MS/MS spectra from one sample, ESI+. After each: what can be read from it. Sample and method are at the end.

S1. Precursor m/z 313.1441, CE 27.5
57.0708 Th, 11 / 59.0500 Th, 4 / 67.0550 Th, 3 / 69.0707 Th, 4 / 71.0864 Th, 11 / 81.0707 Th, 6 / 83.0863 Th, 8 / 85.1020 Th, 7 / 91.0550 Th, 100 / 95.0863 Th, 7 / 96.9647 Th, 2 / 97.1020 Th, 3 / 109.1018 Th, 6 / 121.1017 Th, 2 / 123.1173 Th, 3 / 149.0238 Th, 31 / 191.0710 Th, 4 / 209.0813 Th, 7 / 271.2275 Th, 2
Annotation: [M+H]+ of C19H20O4; probably Benzyl butyl phthalate, CCCCOC(=O)c1ccccc1C(=O)OCc1ccccc1 or a near isomer. Estimated probability 0.89. The spectrum may be mixed. Eluted at 15.4 min.
Possible structures for C19H20O4 [M+H]+ (probability): Benzyl butyl phthalate, CCCCOC(=O)c1ccccc1C(=O)OCc1ccccc1, p=0.89; not listed, p=0.11
Peak assignments: 209.0813 C11H13O4+; 191.0710 C11H11O3+; 149.0238 C8H5O3+; 109.1018 C8H13+; 95.0863 C7H11+; 91.0550 C7H7+; 85.1020 C6H13+; 83.0863 C6H11+; 81.0707 C6H9+; 71.0864 C5H11+; 69.0707 C5H9+; 57.0708 C4H9+

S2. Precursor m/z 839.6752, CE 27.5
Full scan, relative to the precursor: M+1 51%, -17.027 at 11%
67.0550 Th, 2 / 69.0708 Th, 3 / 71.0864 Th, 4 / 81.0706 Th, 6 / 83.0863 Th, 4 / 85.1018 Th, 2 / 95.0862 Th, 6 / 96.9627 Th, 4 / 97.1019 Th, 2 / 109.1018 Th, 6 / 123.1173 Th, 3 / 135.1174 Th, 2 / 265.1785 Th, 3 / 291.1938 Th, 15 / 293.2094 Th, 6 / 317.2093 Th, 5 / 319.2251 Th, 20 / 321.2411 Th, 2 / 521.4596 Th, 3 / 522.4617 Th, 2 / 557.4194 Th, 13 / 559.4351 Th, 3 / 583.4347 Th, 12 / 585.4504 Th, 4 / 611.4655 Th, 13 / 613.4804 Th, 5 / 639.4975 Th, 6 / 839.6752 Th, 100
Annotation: Ion formula C51H92NaO7+; adduct and structure open. Estimated probability 0.91. Eluted at 15.4 min.
Peak assignments: 839.6752 C51H92NaO7+ (precursor); 639.4975 C39H68NaO5+; 585.4504 C35H62NaO5+; 583.4347 C35H60NaO5+; 559.4351 C33H60NaO5+; 557.4194 C33H58NaO5+; 521.4596 C33H61O4+; 321.2411 C18H34NaO3+; 293.2094 C16H30NaO3+; 291.1938 C16H28NaO3+; 265.1785 C14H26NaO3+; 109.1018 C8H13+; 97.1019 C7H13+; 95.0862 C7H11+; 85.1018 C6H13+; 83.0863 C6H11+; 81.0706 C6H9+; 71.0864 C5H11+; 69.0708 C5H9+; 67.0550 C5H7+

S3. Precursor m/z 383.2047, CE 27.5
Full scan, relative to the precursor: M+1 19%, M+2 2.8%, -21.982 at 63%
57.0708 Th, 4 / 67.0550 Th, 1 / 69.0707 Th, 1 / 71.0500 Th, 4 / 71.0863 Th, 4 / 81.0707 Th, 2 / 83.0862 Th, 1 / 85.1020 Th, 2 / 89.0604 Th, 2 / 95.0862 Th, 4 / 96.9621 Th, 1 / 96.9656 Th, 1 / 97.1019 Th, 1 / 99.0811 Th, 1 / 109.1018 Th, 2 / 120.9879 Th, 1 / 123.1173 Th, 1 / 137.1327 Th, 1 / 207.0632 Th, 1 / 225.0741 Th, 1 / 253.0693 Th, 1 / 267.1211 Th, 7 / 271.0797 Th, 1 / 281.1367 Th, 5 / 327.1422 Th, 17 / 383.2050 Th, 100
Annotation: Likely Tributyl citrate, CCCCOC(=O)CC(O)(CC(=O)OCCCC)C(=O)OCCCC (C18H32O7, [M+Na]+). Estimated probability 0.85. Eluted at 15.5 min.
Possible structures for C18H32O7 [M+Na]+ (probability): Tributyl citrate, CCCCOC(=O)CC(O)(CC(=O)OCCCC)C(=O)OCCCC, p=0.85; tris(2-methylpropyl) 2-hydroxypropane-1,2,3-tricarboxylate, CC(C)COC(=O)CC(O)(CC(=O)OCC(C)C)C(=O)OCC(C)C, p=0.06; not listed, p=0.09
Peak assignments: 383.2050 C18H32NaO7+ (precursor); 327.1422 C14H24NaO7+ (C4H8 lost); 281.1367 C13H22NaO5+; 267.1211 C12H20NaO5+; 253.0693 C10H14NaO6+; 225.0741 C9H14NaO5+; 207.0632 C9H12NaO4+; 109.1018 C8H13+; 95.0862 C7H11+; 89.0604 C4H9O2+; 85.1020 C6H13+; 83.0862 C6H11+; 81.0707 C6H9+; 71.0863 C5H11+; 71.0500 C4H7O+; 69.0707 C5H9+; 67.0550 C5H7+; 57.0708 C4H9+ (*CCCC)

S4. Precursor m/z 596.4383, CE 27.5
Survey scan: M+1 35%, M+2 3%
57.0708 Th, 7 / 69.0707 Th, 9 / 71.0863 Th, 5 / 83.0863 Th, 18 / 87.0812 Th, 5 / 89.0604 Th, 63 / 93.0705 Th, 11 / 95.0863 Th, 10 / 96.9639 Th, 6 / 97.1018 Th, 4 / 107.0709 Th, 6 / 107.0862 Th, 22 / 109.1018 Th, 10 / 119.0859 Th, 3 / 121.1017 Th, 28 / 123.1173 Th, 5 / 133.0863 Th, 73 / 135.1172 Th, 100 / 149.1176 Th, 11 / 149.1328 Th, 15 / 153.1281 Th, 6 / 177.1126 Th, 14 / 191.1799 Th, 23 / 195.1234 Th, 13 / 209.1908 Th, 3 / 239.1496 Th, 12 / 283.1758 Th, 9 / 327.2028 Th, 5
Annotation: Best ion formula, uncertain: C30H62NO10+. Estimated probability 0.52. Eluted at 15.4 min.
Peak assignments: 327.2028 C14H31O8+; 283.1758 C12H27O7+; 239.1496 C10H23O6+; 195.1234 C8H19O5+; 191.1799 C14H23+; 177.1126 C8H17O4+; 153.1281 C10H17O+; 133.0863 C6H13O3+; 109.1018 C8H13+; 107.0862 C8H11+; 107.0709 C4H11O3+; 95.0863 C7H11+; 93.0705 C7H9+; 89.0604 C4H9O2+; 87.0812 C5H11O+; 83.0863 C6H11+; 71.0863 C5H11+; 69.0707 C5H9+; 57.0708 C4H9+

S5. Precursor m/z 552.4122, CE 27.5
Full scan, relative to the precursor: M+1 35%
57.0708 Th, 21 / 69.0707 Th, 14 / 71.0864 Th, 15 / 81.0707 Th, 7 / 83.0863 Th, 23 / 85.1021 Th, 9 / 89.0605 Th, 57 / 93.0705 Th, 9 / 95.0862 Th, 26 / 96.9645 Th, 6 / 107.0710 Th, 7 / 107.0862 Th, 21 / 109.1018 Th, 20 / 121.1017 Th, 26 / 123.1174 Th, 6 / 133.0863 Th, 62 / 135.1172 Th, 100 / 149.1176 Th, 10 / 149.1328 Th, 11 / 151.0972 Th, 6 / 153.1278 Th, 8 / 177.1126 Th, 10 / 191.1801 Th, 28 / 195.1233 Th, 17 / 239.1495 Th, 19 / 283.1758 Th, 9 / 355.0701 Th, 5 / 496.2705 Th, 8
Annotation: Best ion formula, uncertain: C28H58NO9+. Estimated probability 0.64. Eluted at 15.4 min.
Peak assignments: 283.1758 C12H27O7+; 239.1495 C10H23O6+; 195.1233 C8H19O5+; 191.1801 C14H23+; 177.1126 C8H17O4+; 153.1278 C10H17O+; 151.0972 C6H15O4+; 133.0863 C6H13O3+; 109.1018 C8H13+; 107.0862 C8H11+; 107.0710 C4H11O3+; 95.0862 C7H11+; 93.0705 C7H9+; 89.0605 C4H9O2+; 85.1021 C6H13+; 83.0863 C6H11+; 81.0707 C6H9+; 71.0864 C5H11+; 69.0707 C5H9+; 57.0708 C4H9+

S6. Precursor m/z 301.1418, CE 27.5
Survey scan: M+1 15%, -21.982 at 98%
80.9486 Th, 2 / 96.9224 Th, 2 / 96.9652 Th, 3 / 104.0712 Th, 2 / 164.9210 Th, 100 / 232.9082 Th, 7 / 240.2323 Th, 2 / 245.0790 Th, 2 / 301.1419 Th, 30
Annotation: Ion formula C16H22NaO4+; adduct and structure open. This ion alone may not settle the call. Some main peaks are unassigned, so the spectrum may be mixed. Eluted at 15.4 min.

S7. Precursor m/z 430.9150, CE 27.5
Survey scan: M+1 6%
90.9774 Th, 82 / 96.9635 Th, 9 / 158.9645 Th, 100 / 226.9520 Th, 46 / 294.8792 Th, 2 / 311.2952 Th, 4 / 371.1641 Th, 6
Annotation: Likely salt cluster ion: C6H6O12Na7+. Estimated probability 0.84. Eluted at 15.4 min.

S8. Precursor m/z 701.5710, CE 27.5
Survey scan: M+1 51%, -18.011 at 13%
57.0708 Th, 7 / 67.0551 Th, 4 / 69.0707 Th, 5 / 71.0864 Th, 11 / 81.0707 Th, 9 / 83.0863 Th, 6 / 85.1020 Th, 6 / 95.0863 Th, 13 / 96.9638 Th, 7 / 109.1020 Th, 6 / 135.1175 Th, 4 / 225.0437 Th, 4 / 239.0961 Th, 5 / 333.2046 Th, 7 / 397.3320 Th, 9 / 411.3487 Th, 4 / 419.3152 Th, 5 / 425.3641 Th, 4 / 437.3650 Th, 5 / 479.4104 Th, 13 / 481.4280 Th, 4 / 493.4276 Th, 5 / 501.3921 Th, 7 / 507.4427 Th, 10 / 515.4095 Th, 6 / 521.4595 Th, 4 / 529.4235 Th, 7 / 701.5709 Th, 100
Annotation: Best ion formula, uncertain: C42H78NaO6+. Eluted at 15.4 min.
Peak assignments: 701.5709 C42H78NaO6+ (precursor); 521.4595 C33H61O4+; 515.4095 C31H56NaO4+; 493.4276 C31H57O4+; 481.4280 C30H57O4+; 479.4104 C28H56NaO4+; 437.3650 C27H49O4+; 425.3641 C26H49O4+; 419.3152 C24H44NaO4+; 411.3487 C25H47O4+; 397.3320 C22H46NaO4+; 333.2046 C18H30NaO4+; 109.1020 C8H13+; 95.0863 C7H11+; 85.1020 C6H13+; 83.0863 C6H11+; 81.0707 C6H9+; 71.0864 C5H11+; 69.0707 C5H9+; 67.0551 C5H7+; 57.0708 C4H9+

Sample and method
Organism or sample type: Homo sapiens
Mass spectrometer: Thermo Q Exactive Orbitrap
Preparation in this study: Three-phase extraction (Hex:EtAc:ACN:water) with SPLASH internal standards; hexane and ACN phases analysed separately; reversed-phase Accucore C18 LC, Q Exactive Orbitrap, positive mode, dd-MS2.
Clinical group: healthy
Material: adipose tissue
Extract: hexane phase (neutral lipids)
Sample: sample source: Abdominal WAT; extraction phase: HEX
Study: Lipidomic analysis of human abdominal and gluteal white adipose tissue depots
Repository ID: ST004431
